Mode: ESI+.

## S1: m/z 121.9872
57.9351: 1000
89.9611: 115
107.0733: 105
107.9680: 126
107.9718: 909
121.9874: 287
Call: Likely inorganic or metal-containing ion. (p = 0.80). Observed at 22.0 min.

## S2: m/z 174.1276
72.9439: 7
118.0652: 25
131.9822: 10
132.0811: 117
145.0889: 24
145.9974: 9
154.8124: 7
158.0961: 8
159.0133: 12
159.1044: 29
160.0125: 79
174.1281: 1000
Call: Tentatively 2,2,4-Trimethyl-1,2-dihydroquinoline, CC1=CC(C)(C)Nc2ccccc21 (C12H15N, [M+H]+). (p = 0.67). Observed at 22.1 min.
Chance of each structure for C12H15N [M+H]+: 2,2,4-Trimethyl-1,2-dihydroquinoline, CC1=CC(C)(C)Nc2ccccc21 0.67; not listed 0.33
Peak assignments: 118.0652: C8H8N+ (loss of C4H8); 132.0811: C9H10N+ (loss of C3H6); 145.0889: C10H11N+•; 158.0961: C11H12N+ (loss of CH4); 159.1044: C11H13N+•; 174.1281: C12H16N+ (precursor)

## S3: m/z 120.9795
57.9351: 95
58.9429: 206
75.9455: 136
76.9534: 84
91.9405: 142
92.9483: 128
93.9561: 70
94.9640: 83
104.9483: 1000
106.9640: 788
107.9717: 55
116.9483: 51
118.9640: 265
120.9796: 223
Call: Likely inorganic or metal-containing ion. (p = 0.80). Observed at 21.9 min.

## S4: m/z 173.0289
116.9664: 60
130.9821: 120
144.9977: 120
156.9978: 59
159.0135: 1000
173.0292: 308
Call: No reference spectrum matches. No formula scored well. Neutral losses: C2H4 to 144.9977, C3H6 to 130.9821. Observed at 21.9 min.

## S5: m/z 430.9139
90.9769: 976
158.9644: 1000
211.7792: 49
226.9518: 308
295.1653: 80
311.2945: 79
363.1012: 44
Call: Likely salt cluster ion: C6H6O12Na7+. (p = 0.84). Observed at 22.0 min.

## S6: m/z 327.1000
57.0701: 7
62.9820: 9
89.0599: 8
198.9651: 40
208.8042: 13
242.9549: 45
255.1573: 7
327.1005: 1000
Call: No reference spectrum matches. No formula scored well. Fragments with one fitting formula: 89.0599 C4H9O2+, 57.0701 C4H9+. Observed at 22.0 min.

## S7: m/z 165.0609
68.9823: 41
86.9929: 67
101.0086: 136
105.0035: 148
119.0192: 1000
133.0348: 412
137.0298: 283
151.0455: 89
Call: Likely magnesium adduct ion: MgC4H13O5+. (p = 0.94). Observed at 21.9 min.

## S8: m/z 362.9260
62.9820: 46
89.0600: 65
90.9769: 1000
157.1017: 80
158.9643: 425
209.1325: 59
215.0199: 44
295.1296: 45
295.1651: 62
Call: Likely salt cluster ion: C5H5O10Na6+. (p = 0.94). Observed at 22.0 min.

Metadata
MS platform: Q Exactive HF
Study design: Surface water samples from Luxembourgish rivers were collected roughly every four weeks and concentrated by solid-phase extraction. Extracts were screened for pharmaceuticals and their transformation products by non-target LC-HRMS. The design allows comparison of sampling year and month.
Setting: river, Luxembourg monitoring
Material: river surface water
Method: LC-HRMS Q Exactive HF, positive mode
Extract: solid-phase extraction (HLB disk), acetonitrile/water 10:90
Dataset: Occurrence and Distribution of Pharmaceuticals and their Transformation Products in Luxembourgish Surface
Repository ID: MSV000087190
